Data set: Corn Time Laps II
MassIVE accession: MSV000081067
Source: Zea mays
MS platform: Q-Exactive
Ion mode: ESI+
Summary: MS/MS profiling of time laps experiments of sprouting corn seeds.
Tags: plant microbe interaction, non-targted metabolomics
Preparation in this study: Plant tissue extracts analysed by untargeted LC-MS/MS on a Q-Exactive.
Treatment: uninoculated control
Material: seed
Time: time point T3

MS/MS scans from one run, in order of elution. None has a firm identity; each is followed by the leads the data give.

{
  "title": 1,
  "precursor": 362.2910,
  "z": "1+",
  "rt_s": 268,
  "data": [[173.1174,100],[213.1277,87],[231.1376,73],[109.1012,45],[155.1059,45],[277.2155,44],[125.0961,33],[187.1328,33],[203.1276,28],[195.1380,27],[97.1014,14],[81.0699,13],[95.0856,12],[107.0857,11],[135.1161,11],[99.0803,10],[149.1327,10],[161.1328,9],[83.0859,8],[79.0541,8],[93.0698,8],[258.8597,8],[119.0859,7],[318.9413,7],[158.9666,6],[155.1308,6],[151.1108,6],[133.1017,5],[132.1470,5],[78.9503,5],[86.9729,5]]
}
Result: A weak lead: FA 19:1;O3, C19H36O5, [M+NH4]+. Confidence 0.52.
Peak assignments: 277.2155 C18H29O2+ (CH11NO3 lost) | 203.1276 C10H19O4+ | 195.1380 C12H19O2+ | 187.1328 C10H19O3+ | 173.1174 C9H17O3+ | 161.1328 C12H17+ | 155.1059 C9H15O2+ | 151.1108 C10H15O+ | 149.1327 C11H17+ | 135.1161 C10H15+ | 133.1017 C10H13+ | 125.0961 C8H13O+ | 119.0859 C9H11+ | 109.1012 C8H13+ | 107.0857 C8H11+ | 99.0803 C6H11O+ | 97.1014 C7H13+ | 95.0856 C7H11+ | 93.0698 C7H9+ | 83.0859 C6H11+ | 81.0699 C6H9+ | 79.0541 C6H7+

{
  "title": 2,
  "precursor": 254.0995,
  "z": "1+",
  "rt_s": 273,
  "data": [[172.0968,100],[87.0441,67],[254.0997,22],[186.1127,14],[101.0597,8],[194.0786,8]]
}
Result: Tentatively 2-[acetyl(2-acetyloxyethyl)amino]ethyl acetate, CC(=O)OCCN(CCOC(C)=O)C(C)=O (C10H17NO5, [M+Na]+). Class: Carboxylic acids and derivatives. Confidence 0.65.
Peak assignments: 254.0997 C10H17NNaO5+ (precursor) | 194.0786 C8H13NNaO3+ (C2H4O2 lost) | 186.1127 C9H16NO3+ (CHNaO2 lost) | 172.0968 C8H14NO3+ (C2H3NaO2 lost) | 101.0597 C5H9O2+ | 87.0441 C4H7O2+
Structure candidates for C10H17NO5 [M+Na]+, most likely first: 2-[acetyl(2-acetyloxyethyl)amino]ethyl acetate, CC(=O)OCCN(CCOC(C)=O)C(C)=O, p=0.65 | other, p=0.35

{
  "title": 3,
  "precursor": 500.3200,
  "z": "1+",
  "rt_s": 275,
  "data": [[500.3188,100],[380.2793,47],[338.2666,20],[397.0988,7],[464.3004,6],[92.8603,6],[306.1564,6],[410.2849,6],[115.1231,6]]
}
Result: Likely formula C24H47NO8 ([M+Na]+, ion C24H47NNaO8+). This ion alone may not settle the call. Confidence 0.90.
Peak assignments: 500.3188 C24H47NNaO8+ (precursor) | 410.2849 C21H41NNaO5+ (C3H6O3 lost) | 338.2666 C18H37NNaO3+ | 306.1564 C13H24NO7+

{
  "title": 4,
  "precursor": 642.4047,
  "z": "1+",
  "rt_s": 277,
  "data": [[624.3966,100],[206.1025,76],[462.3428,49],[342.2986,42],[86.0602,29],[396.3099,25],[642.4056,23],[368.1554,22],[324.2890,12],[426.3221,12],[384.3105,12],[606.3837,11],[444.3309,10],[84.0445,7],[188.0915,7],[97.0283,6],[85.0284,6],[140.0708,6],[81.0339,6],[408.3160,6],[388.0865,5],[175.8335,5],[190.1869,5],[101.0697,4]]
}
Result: Likely formula C30H59NO13 ([M+H]+, ion C30H60NO13+). Confidence 0.73.
Peak assignments: 642.4056 C30H60NO13+ (precursor) | 624.3966 C30H58NO12+ (H2O lost) | 606.3837 C30H56NO11+ (2 H2O lost) | 462.3428 C24H48NO7+ | 444.3309 C24H46NO6+ | 384.3105 C22H42NO4+ | 368.1554 C14H26NO10+ | 342.2986 C20H40NO3+ | 324.2890 C20H38NO2+ | 206.1025 C8H16NO5+ | 188.0915 C8H14NO4+ | 140.0708 C7H10NO2+ | 97.0283 C5H5O2+ | 86.0602 C4H8NO+ | 85.0284 C4H5O2+ | 84.0445 C4H6NO+ | 81.0339 C5H5O+
Structure candidates for C30H59NO13 [M+H]+, most likely first: CCCCCCCCCCCCCCC(O)C(O)C(N)C(O)C1OC(CO)C(OC2OC(CO)C(O)C(O)C2O)C(O)C1O, p=0.14 | CCCCCCCCCCCCCCCC(O)C(N)C(O)C1(CO)OC(OC2C(CO)OC(O)C(O)C2O)C(O)C(O)C1O, p=0.08 | CCCCCCCCCCCCCCC(O)C(O)C(CO)NCC1(O)OCC(O)C(OC2OC(CO)C(O)C(O)C2O)C1O, p=0.06 | other, p=0.72

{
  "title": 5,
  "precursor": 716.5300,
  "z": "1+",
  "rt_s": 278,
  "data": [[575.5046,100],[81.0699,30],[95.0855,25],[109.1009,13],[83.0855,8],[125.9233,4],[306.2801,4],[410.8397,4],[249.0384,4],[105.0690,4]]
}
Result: Small ions: 109.1009 C8H13+, 95.0855 C7H11+, 83.0855 C6H11+, 81.0699 C6H9+. Tentative formulas, best first: C39H74NO10+ 0.35. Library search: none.

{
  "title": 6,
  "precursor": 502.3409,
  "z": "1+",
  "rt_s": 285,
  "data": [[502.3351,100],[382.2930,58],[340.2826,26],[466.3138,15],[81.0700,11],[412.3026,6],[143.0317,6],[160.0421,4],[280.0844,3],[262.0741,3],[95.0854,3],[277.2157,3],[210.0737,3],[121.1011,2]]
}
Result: Small ions: 95.0854 C7H11+, 81.0700 C6H9+. No confident formula. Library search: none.

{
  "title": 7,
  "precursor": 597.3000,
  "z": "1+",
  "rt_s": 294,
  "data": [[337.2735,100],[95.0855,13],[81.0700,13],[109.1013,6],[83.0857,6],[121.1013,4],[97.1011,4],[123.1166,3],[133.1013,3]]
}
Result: A weak lead: LPI 18:2, C27H49O12P, [M+H]+. Confidence 0.66.
Peak assignments: 337.2735 C21H37O3+ | 109.1013 C8H13+ | 95.0855 C7H11+ | 83.0857 C6H11+ | 81.0700 C6H9+

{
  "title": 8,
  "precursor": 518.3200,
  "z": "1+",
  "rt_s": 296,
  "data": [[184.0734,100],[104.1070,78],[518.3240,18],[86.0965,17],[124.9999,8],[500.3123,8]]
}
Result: Likely formula C26H48NO7P ([M+H]+, ion C26H49NO7P+). Confidence 0.90.
Peak assignments: 518.3240 C26H49NO7P+ (precursor) | 500.3123 C26H47NO6P+ (H2O lost) | 184.0734 C5H15NO4P+ | 124.9999 C2H6O4P+ | 104.1070 C5H14NO+ | 86.0965 C5H12N+
